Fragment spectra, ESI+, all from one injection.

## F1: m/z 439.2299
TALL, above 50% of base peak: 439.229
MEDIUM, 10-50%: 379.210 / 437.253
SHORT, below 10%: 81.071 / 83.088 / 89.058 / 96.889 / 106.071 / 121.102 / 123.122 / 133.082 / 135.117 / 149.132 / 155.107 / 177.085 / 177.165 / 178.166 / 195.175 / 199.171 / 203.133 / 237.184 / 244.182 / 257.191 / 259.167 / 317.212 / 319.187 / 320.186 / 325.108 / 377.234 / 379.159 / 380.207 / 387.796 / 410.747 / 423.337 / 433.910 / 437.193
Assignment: Tentative composition C21H36NaO8+. A better scan would help confirm this. tR 347 s.

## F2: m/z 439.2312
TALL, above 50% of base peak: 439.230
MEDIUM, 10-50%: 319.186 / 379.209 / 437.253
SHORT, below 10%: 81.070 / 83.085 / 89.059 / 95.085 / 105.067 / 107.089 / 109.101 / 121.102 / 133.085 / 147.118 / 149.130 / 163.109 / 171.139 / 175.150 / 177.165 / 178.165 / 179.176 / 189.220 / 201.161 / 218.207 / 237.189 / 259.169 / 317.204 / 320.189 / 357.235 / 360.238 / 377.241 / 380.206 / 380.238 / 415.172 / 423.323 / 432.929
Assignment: Tentative composition C21H36NaO8+. A better scan would help confirm this. tR 349 s.
Peaks:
81.070 C6H9+
83.085 C6H11+
89.059 C4H9O2+
95.085 C7H11+
109.101 C8H13+
121.102 C9H13+
163.109 C9H16NaO+
171.139 C10H19O2+
319.186 C17H28NaO4+
379.209 C19H32NaO6+
439.230 precursor

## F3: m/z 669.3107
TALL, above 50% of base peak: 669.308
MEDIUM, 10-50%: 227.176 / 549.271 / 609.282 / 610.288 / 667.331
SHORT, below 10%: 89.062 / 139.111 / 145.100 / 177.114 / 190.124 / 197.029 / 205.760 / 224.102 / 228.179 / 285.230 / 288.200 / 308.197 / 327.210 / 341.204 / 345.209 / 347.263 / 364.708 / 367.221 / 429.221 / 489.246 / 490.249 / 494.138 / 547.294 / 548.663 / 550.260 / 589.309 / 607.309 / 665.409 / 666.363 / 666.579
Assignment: Tentative composition C31H50NaO14+. A better scan would help confirm this. tR 349 s.

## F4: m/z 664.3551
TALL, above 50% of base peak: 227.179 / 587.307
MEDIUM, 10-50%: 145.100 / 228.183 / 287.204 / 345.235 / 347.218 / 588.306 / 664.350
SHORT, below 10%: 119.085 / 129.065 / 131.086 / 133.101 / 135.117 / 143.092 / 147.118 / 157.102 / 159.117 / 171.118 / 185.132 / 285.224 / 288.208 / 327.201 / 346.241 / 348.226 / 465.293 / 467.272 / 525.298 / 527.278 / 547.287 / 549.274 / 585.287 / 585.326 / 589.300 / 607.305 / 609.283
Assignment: Tentative composition C31H54NO14+. Another ion of the same compound would help confirm this. tR 349 s.
Peaks:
119.085 C9H11+
131.086 C10H11+
135.117 C10H15+
145.100 C11H13+
159.117 C12H15+
185.132 C14H17+
227.179 C17H23+
327.201 C14H31O8+
547.287 C30H43O9+
585.287 C29H45O12+
585.326 C30H49O11+
587.307 C29H47O12+
664.350 precursor

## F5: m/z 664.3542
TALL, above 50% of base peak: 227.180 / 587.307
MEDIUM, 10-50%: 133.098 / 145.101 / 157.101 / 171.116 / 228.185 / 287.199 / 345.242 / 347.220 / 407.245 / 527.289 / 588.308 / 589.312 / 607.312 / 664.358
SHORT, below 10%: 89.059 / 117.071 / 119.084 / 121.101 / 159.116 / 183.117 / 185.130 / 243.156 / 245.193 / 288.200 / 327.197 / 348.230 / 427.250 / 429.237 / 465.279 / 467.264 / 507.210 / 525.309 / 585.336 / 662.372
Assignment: Tentative composition C31H54NO14+. Another ion of the same compound would help confirm this. tR 350 s.
Peaks:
89.059 C4H9O2+
119.084 C9H11+
121.101 C9H13+
145.101 C11H13+
157.101 C12H13+
159.116 C12H15+
171.116 C13H15+
183.117 C14H15+
227.180 C17H23+
287.199 C19H27O2+
345.242 C22H33O3+
347.220 C21H31O4+
348.230 C24H30NO+
407.245 C23H35O6+
467.264 C25H39O8+
587.307 C29H47O12+
664.358 precursor

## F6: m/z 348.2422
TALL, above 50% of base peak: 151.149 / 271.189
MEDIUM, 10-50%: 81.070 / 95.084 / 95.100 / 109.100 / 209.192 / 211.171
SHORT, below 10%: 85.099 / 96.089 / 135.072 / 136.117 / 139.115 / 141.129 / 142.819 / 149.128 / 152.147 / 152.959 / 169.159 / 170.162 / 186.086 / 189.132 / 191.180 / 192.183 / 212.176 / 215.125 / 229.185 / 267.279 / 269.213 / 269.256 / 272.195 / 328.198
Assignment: By mass alone: 169.159 C11H21O+, 151.149 C11H19+, 81.070 C6H9+. Formula: undetermined. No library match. tR 350 s.

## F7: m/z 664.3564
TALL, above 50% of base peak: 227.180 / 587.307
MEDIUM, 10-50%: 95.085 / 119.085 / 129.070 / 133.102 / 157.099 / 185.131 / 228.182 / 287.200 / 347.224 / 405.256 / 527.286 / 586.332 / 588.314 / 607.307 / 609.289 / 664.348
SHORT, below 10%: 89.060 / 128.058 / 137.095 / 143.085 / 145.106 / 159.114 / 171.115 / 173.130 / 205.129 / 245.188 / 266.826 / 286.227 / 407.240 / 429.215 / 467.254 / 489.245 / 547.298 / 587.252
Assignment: Tentative composition C31H54NO14+. Another ion of the same compound would help confirm this. tR 351 s.
Peaks:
89.060 C4H9O2+
95.085 C7H11+
119.085 C9H11+
129.070 C10H9+
137.095 C9H13O+
143.085 C11H11+
185.131 C14H17+
227.180 C17H23+
287.200 C19H27O2+
347.224 C24H29NO+•
407.240 C23H35O6+
527.286 C27H43O10+
586.332 C30H50O11+•
587.307 C29H47O12+
588.314 C29H48O12+•
664.348 precursor

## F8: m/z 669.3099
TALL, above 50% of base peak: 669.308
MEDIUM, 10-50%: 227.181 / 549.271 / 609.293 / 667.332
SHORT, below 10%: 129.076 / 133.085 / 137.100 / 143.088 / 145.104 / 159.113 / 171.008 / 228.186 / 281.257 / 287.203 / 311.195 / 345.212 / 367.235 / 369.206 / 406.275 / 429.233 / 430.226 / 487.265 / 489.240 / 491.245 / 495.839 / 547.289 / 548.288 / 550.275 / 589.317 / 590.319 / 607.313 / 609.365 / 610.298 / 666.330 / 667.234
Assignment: Tentative composition C31H50NaO14+. A better scan would help confirm this. tR 352 s.

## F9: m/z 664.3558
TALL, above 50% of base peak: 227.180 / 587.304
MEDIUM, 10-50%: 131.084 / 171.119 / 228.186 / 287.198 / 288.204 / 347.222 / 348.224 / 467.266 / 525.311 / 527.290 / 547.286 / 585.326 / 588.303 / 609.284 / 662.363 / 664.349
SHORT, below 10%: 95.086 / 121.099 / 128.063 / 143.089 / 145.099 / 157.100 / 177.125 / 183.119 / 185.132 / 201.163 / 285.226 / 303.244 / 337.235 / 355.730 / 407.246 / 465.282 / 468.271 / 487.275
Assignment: Tentative composition C31H54NO14+. Another ion of the same compound would help confirm this. tR 352 s.
Peaks:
95.086 C7H11+
185.132 C14H17+
201.163 C15H21+
227.180 C17H23+
228.186 C17H24+•
337.235 C20H33O4+
347.222 C21H31O4+
465.282 C26H41O7+
487.275 C21H43O12+
547.286 C30H43O9+
585.326 C30H49O11+
587.304 C29H47O12+
588.303 C28H46NO12+
664.349 precursor

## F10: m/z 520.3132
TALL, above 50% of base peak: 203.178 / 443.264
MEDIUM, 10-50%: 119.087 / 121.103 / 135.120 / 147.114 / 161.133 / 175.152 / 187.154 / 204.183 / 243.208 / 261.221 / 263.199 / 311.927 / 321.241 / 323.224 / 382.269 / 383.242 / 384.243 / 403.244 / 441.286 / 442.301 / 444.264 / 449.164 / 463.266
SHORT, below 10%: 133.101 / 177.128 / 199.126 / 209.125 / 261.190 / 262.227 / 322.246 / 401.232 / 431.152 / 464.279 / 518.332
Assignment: Tentative composition C25H46NO10+. A better scan would help confirm this. tR 353 s.
Peaks:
203.178 C15H23+
261.221 C18H29O+
263.199 C17H27O2+
321.241 C20H33O3+
323.224 C22H29NO+•
382.269 C22H38O5+•
383.242 C21H35O6+
401.232 C24H33O5+
441.286 C24H41O7+
443.264 C23H39O8+

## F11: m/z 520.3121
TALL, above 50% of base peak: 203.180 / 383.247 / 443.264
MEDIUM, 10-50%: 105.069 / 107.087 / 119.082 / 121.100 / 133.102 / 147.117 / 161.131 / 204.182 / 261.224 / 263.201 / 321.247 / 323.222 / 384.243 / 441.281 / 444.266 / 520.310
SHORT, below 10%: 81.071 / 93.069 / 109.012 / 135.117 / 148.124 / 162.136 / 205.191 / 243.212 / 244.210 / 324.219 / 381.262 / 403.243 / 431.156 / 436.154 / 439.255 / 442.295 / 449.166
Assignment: Tentative composition C25H46NO10+. A better scan would help confirm this. tR 355 s.
Peaks:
93.069 C7H9+
105.069 C8H9+
109.012 C2H5O5+
121.100 C9H13+
135.117 C10H15+
147.117 C11H15+
161.131 C12H17+
263.201 C17H27O2+
323.222 C19H31O4+
381.262 C22H37O5+
383.247 C24H33NO3+•
439.255 C20H39O10+
441.281 C24H41O7+
443.264 C23H39O8+
520.310 precursor

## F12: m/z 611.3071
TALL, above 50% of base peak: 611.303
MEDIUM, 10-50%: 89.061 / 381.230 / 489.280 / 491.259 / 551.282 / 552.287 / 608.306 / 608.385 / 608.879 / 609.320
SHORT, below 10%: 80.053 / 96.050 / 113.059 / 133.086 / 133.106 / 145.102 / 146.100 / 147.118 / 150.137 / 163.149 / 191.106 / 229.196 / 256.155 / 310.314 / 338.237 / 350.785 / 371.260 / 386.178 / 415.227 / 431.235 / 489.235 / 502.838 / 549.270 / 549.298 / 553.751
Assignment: Tentative composition C29H48NaO12+. A better scan would help confirm this. tR 356 s.

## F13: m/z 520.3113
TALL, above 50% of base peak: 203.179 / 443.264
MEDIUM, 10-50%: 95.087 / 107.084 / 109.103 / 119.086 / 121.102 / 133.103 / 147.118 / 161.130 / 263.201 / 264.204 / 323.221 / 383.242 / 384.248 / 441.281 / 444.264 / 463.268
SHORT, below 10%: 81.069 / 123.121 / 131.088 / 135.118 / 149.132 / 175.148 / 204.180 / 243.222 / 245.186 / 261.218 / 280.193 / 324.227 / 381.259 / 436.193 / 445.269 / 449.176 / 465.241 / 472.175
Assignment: Tentative composition C25H46NO10+. A better scan would help confirm this. tR 356 s.
Peaks:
81.069 C6H9+
107.084 C8H11+
119.086 C9H11+
121.102 C9H13+
149.132 C11H17+
175.148 C13H19+
203.179 C15H23+
263.201 C17H27O2+
323.221 C19H31O4+
383.242 C21H35O6+
441.281 C24H41O7+
443.264 C23H39O8+

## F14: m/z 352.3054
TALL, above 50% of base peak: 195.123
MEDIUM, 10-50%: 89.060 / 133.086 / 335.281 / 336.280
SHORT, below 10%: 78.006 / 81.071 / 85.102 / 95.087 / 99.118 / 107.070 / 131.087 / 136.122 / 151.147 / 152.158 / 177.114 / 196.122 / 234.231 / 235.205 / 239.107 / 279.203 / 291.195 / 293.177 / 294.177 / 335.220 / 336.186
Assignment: Tentative composition C18H42NO5+. A better scan would help confirm this. tR 356 s.
Structure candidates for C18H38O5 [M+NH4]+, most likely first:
2-[2-[2-(2-decoxyethoxy)ethoxy]ethoxy]ethanol, CCCCCCCCCCOCCOCCOCCOCCO, p=0.27
something else, p=0.73
Peaks:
81.071 C6H9+
195.123 C8H19O5+

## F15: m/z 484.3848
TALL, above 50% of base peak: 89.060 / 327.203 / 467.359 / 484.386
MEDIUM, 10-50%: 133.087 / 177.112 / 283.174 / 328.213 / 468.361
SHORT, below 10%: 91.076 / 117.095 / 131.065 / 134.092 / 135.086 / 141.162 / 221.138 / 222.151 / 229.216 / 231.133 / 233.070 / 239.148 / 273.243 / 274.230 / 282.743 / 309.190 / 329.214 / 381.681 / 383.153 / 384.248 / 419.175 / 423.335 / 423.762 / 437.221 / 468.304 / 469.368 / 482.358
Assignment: Tentative composition C24H54NO8+. A better scan would help confirm this. tR 357 s.
Structure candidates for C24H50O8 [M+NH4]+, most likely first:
CCCCCCCCCCOCCOCCOCCOCCOCCOCCOCCO, p=0.24
something else, p=0.76
Peaks:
89.060 C4H9O2+
91.076 C4H11O2+
221.138 C10H21O5+
229.216 C14H29O2+
239.148 C10H23O6+
283.174 C12H27O7+
467.359 C24H51O8+
484.386 precursor

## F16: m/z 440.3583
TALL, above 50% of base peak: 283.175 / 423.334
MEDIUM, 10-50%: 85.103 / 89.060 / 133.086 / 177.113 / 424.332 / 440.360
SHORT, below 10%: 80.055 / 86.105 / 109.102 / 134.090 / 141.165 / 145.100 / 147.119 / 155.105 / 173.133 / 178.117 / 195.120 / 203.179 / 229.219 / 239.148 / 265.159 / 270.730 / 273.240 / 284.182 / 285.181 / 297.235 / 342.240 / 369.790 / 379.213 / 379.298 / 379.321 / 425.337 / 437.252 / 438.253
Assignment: Ion formula C22H50NO7+; adduct and structure open. Class: Organooxygen compounds. tR 357 s.
Peaks:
89.060 C4H9O2+
145.100 C11H13+
203.179 C15H23+
239.148 C10H23O6+
283.175 C12H27O7+
440.360 precursor

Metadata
Species: Homo sapiens
Acquired on: maXis
Study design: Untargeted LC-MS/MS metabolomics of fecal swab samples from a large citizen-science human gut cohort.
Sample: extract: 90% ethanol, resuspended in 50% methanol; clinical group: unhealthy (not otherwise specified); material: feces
Title: AmericanGut3K dataset
